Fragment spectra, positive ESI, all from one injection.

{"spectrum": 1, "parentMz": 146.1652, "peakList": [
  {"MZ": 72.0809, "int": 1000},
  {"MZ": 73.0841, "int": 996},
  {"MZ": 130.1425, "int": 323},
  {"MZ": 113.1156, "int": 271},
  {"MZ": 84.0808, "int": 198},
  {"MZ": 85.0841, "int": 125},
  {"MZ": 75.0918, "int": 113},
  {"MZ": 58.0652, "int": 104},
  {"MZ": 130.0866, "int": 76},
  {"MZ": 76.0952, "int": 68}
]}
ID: [M+H]+ of C7H19N3, probably spermidine, NCCCCNCCCN. Some main peaks are unassigned, so the spectrum may be mixed.

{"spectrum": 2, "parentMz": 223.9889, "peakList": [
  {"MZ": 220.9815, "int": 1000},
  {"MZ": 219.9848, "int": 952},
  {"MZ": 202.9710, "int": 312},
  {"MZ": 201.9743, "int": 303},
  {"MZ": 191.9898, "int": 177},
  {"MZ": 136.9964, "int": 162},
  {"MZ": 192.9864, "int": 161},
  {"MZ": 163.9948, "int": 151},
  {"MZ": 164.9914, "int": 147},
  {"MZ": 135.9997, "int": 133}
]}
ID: Likely inorganic or metal-containing ion.

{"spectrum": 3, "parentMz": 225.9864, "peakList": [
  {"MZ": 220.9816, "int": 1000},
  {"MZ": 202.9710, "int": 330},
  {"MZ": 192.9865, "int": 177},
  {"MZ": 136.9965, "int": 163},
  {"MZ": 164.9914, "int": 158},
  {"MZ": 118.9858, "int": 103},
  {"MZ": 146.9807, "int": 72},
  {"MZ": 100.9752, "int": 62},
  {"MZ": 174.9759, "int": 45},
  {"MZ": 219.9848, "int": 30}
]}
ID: Likely inorganic or metal-containing ion.

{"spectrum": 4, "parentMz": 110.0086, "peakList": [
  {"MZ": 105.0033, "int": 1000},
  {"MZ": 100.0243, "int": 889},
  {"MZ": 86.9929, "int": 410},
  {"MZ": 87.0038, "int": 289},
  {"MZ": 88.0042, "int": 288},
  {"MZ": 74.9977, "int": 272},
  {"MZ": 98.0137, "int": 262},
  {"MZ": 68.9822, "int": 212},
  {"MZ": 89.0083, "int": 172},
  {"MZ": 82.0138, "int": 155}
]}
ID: Likely magnesium adduct ion: MgC3H4NO2+.

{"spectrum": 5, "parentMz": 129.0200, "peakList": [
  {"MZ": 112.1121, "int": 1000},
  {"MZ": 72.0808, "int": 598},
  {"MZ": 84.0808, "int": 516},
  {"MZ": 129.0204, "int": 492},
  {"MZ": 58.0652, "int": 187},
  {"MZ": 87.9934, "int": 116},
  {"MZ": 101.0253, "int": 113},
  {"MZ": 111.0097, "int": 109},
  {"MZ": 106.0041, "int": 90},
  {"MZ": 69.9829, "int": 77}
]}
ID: Neutral losses: H2O to 111.0097, CO to 101.0253.

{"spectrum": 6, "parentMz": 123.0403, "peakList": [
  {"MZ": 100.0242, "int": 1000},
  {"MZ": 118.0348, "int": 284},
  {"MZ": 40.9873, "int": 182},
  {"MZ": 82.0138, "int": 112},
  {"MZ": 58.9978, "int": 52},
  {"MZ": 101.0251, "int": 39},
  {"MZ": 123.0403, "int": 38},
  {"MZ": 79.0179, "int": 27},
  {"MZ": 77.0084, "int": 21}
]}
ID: Likely magnesium adduct ion: MgC4H7N2O+.

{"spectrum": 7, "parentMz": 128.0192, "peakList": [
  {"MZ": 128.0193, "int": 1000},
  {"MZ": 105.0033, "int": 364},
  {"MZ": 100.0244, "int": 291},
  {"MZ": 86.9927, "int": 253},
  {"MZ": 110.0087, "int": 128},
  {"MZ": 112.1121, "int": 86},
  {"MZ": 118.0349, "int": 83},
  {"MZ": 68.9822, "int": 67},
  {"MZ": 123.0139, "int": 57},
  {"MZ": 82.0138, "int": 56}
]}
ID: Likely magnesium adduct ion: MgC3H6NO3+.

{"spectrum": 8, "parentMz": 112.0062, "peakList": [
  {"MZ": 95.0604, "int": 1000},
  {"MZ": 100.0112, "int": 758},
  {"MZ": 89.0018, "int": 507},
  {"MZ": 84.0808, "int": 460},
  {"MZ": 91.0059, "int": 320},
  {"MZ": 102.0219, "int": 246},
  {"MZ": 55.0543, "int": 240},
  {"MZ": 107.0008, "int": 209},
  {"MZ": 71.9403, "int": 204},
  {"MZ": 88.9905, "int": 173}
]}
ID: Unassigned.

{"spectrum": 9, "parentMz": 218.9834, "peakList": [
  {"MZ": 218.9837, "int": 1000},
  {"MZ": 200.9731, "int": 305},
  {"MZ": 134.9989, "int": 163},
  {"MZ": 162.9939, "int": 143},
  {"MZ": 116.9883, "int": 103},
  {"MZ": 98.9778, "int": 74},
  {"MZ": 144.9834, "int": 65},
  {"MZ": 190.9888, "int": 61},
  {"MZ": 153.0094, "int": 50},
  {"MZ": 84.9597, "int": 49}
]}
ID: Neutral losses: H2O to 200.9731, CO to 190.9888, C2H2O3 to 144.9834. Tentative composition C7H4N2NaO3S+. The call may need more than this one scan.

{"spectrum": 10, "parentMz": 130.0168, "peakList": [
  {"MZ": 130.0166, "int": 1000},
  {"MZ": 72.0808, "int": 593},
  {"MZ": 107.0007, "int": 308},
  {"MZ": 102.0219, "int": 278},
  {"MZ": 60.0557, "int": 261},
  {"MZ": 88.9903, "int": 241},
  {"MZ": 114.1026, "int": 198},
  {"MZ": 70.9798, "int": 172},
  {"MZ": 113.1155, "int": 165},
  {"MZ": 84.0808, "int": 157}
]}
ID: Neutral losses: CO to 102.0219.

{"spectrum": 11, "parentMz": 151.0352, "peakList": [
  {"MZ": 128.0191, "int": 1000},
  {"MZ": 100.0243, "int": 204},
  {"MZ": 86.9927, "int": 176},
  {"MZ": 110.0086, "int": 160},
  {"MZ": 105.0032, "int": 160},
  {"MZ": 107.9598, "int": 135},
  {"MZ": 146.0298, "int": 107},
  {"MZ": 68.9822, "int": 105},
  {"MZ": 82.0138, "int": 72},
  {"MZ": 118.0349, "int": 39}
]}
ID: Likely magnesium adduct ion: MgC5H7N2O2+.

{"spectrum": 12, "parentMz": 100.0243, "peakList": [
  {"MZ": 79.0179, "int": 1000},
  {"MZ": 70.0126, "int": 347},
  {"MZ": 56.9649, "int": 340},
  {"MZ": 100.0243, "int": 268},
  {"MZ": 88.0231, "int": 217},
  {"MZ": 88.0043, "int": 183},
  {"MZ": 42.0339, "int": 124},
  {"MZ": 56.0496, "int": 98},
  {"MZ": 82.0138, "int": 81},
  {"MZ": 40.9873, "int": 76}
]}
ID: Neutral losses: CH2O to 70.0126.

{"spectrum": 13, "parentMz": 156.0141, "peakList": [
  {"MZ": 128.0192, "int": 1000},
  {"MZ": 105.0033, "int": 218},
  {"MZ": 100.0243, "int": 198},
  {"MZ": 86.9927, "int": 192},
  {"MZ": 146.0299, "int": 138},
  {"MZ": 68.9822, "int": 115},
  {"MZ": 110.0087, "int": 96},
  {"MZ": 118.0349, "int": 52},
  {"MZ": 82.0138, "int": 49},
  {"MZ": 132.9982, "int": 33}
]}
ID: Likely magnesium adduct ion: MgC4H6NO4+.

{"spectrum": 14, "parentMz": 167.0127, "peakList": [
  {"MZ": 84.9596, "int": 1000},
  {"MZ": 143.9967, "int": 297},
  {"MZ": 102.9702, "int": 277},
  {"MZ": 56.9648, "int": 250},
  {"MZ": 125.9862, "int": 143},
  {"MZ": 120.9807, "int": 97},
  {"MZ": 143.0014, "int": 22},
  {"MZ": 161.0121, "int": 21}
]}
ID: Likely inorganic or metal-containing ion.

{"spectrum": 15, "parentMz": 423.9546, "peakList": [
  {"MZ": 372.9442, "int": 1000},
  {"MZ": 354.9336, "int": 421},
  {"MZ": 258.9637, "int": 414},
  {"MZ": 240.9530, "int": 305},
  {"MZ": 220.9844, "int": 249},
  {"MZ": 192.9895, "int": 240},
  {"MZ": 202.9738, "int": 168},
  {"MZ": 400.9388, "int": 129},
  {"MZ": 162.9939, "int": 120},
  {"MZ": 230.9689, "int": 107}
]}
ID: Likely inorganic or metal-containing ion.

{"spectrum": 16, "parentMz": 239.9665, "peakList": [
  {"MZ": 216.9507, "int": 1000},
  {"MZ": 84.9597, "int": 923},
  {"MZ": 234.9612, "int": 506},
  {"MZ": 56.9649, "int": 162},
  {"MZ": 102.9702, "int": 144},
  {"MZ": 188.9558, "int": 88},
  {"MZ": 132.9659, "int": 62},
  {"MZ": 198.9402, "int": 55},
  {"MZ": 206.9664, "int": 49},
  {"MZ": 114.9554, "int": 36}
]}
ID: Likely inorganic or metal-containing ion.

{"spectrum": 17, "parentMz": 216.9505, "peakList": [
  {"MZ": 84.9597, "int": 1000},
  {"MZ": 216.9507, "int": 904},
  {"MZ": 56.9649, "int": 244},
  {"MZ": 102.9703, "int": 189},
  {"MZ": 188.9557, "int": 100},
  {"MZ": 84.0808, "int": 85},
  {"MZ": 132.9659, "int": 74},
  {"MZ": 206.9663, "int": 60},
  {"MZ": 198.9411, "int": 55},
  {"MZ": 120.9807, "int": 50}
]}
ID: Likely inorganic or metal-containing ion.

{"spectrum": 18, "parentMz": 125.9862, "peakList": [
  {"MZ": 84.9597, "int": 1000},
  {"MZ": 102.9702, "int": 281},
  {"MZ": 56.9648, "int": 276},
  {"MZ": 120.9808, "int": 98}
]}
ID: Likely calcium adduct ion: CaC3H4NO2+.

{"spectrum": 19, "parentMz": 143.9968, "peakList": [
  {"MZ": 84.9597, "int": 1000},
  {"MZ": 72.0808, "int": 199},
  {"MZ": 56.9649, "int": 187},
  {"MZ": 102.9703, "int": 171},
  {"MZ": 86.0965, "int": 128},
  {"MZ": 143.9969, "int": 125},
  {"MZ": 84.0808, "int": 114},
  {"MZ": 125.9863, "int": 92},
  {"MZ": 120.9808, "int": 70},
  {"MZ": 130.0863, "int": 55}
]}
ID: Unassigned.

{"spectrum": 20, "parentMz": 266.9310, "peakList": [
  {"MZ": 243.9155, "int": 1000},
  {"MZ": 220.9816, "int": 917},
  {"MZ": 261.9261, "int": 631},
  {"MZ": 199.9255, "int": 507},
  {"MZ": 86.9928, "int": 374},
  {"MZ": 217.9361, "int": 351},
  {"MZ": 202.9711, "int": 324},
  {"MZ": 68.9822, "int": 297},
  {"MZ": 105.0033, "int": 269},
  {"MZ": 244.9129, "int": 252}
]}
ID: Likely inorganic or metal-containing ion.

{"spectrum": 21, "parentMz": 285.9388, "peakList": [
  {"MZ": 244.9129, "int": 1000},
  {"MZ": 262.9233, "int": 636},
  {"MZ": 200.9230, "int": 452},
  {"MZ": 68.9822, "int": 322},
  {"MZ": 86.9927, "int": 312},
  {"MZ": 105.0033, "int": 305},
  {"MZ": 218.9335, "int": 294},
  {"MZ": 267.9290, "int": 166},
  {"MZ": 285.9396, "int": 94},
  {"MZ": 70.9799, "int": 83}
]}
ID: Likely inorganic or metal-containing ion.

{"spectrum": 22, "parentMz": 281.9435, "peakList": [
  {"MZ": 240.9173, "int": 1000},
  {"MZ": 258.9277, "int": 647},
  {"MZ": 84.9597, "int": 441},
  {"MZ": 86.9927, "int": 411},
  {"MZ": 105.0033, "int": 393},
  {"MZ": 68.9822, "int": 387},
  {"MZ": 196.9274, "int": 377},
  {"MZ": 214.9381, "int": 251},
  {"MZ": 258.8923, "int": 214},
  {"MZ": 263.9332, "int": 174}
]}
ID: Likely inorganic or metal-containing ion.

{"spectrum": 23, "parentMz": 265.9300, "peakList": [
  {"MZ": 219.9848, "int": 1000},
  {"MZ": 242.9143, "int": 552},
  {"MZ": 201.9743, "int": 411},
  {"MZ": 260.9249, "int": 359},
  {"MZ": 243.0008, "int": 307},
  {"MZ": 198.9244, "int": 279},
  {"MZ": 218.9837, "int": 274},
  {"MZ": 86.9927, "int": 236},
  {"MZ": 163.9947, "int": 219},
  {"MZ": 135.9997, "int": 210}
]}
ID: Likely inorganic or metal-containing ion.

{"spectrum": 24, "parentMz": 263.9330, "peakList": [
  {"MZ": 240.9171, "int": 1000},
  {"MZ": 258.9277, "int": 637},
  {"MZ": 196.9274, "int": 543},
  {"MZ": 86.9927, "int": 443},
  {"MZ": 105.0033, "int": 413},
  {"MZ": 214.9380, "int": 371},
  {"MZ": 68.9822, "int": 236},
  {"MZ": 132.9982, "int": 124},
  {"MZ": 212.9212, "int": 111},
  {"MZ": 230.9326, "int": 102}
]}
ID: Likely inorganic or metal-containing ion.

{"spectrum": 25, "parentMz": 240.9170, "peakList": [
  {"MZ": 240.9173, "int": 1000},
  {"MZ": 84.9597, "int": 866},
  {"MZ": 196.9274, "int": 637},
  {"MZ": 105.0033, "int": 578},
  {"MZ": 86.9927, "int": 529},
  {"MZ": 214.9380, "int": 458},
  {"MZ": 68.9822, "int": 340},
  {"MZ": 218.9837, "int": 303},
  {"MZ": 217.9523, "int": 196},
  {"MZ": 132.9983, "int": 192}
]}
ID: Likely inorganic or metal-containing ion.

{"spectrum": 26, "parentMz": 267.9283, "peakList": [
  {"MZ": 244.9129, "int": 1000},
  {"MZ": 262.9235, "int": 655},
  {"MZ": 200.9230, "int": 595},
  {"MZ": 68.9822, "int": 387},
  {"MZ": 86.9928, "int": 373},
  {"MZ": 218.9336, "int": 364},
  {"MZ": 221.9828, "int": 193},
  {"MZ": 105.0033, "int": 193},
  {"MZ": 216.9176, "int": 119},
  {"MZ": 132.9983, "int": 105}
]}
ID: Likely inorganic or metal-containing ion.

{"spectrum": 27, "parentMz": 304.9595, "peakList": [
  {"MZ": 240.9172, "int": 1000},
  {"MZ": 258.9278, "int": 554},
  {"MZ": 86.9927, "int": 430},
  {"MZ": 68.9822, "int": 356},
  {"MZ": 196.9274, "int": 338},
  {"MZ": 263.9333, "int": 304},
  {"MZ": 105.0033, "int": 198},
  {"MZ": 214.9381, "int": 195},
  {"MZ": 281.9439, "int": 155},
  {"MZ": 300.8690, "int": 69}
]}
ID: Likely inorganic or metal-containing ion.

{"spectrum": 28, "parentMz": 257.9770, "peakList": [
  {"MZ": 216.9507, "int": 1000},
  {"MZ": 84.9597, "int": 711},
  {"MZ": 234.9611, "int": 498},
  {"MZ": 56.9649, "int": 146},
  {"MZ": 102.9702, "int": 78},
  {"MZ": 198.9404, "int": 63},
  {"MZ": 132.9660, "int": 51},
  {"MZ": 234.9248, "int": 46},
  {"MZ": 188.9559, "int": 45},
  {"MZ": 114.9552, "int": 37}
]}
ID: Likely inorganic or metal-containing ion.

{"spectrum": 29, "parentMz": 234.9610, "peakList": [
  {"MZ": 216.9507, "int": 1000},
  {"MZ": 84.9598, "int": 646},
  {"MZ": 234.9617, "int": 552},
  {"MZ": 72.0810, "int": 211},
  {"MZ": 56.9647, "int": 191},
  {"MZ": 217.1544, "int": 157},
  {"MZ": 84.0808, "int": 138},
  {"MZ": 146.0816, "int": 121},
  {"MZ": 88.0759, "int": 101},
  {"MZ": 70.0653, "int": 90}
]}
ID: Likely inorganic or metal-containing ion.

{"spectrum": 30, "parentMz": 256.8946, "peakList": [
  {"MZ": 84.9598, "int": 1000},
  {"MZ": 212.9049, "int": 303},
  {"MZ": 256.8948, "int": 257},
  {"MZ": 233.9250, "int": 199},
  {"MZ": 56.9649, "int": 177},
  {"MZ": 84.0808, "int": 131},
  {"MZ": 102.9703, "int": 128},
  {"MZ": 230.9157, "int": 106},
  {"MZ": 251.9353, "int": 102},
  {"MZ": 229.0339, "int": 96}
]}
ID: Likely inorganic or metal-containing ion.

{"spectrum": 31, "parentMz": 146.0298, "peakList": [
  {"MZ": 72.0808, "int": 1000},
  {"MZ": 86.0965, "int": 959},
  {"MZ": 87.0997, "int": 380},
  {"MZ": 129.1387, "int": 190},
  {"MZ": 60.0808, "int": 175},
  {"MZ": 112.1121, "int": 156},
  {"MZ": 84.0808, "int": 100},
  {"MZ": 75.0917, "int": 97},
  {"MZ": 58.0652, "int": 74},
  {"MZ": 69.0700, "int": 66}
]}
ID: No annotation.

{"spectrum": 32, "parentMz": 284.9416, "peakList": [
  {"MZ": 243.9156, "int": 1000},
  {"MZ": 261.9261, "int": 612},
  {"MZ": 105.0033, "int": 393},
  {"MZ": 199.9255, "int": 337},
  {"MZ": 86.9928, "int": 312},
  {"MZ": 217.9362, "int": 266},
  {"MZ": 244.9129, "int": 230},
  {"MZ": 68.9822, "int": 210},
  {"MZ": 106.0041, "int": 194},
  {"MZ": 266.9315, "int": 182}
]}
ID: Likely inorganic or metal-containing ion.

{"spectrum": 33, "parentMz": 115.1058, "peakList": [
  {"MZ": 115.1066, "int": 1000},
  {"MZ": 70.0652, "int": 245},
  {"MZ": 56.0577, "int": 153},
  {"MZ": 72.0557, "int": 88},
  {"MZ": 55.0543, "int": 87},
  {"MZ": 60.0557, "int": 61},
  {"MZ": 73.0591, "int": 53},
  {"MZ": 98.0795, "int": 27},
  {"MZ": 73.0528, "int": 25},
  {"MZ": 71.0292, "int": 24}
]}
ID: Neutral losses: NH3 to 98.0795, C3H6 to 73.0591.

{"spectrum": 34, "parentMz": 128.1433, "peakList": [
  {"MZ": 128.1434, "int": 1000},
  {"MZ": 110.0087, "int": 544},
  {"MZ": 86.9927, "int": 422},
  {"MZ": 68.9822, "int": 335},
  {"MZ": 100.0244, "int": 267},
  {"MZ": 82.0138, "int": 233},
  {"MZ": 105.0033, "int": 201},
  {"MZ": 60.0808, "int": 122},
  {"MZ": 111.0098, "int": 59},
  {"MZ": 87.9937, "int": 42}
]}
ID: Neutral losses: C5H8 to 60.0808. The ion is C8H18N+.
